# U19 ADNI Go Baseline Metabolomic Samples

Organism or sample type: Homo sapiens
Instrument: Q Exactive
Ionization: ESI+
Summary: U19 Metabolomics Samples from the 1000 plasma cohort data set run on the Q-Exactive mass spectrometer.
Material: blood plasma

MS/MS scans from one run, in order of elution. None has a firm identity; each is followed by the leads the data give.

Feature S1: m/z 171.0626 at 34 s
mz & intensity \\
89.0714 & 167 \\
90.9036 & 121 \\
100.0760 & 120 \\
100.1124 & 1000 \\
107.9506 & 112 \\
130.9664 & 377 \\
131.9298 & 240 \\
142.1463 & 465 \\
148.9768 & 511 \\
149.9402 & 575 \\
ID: Composition C6H12NaO4+; not identified further. Another ion of the same compound would help confirm this. Much of the strong signal is not assigned to this ion.

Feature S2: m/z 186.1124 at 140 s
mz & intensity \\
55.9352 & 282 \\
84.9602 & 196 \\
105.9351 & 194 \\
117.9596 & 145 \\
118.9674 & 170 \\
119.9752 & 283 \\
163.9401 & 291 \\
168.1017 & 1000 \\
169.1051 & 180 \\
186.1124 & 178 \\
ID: C9H16NO3+; most likely C9H15NO3 as [M+H]+. No structure assigned. Much of the strong signal is not assigned to this ion.

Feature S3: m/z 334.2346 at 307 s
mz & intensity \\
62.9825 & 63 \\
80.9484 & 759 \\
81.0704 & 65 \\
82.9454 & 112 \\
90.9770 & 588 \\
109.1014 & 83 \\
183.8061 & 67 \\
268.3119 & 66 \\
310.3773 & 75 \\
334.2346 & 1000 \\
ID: By mass alone: 109.1014 C8H13+, 81.0704 C6H9+.

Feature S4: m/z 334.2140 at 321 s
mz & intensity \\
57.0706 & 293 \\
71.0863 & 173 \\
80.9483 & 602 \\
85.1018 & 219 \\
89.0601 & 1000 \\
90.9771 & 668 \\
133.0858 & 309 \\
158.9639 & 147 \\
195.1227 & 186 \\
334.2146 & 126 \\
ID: Ion formula probably C18H33KNO2+. Another ion of the same compound would help confirm this. Much of the strong signal is not assigned to this ion.

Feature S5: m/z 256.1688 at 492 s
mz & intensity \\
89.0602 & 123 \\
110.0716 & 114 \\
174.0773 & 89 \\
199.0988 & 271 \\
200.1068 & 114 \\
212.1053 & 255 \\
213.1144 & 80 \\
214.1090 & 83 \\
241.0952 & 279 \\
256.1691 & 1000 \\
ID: Precursor loses C4H8 to 200.1068.
